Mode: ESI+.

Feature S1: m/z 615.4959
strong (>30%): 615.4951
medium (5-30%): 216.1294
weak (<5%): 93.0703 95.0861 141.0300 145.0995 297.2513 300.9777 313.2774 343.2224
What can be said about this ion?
Small ions: 141.0300 C5H5N2O3+, 95.0861 C7H11+, 93.0703 C7H9+. No formula scored well. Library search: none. Retention time: 8.3 min. Collision energy 40.

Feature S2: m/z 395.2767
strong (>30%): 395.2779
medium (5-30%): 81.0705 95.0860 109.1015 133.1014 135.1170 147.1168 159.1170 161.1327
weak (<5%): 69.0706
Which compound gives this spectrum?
Small ions: 161.1327 C12H17+, 159.1170 C12H15+, 147.1168 C11H15+, 135.1170 C10H15+, 133.1014 C10H13+, 109.1015 C8H13+, 95.0860 C7H11+, 81.0705 C6H9+, 69.0706 C5H9+. Candidate ion formulas, none certain: C21H40NaO5+, score 0.11. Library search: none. The spectrum may be mixed. Retention time: 8.3 min. Collision energy 40.

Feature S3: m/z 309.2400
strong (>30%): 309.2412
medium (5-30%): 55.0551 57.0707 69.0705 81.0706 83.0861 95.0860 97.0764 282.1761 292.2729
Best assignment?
Small ions: 97.0764 C5H9N2+, 95.0860 C7H11+, 83.0861 C6H11+, 81.0706 C6H9+, 69.0705 C5H9+, 57.0707 C4H9+, 55.0551 C4H7+. Candidate ion formulas, none certain: C15H29N6O+, score 0.23. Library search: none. The spectrum may be mixed. Retention time: 8.3 min. Collision energy 40.

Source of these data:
Sample origin: Triticum aestivum
Acquired on: Thermo Q Exactive HF-X Orbitrap
Run details: strain: Zhengmai 7698; method: positive polarity, C18; material: grain; extract: 80% methanol; sample source: wheat grains; cultivar: ZM7698
Data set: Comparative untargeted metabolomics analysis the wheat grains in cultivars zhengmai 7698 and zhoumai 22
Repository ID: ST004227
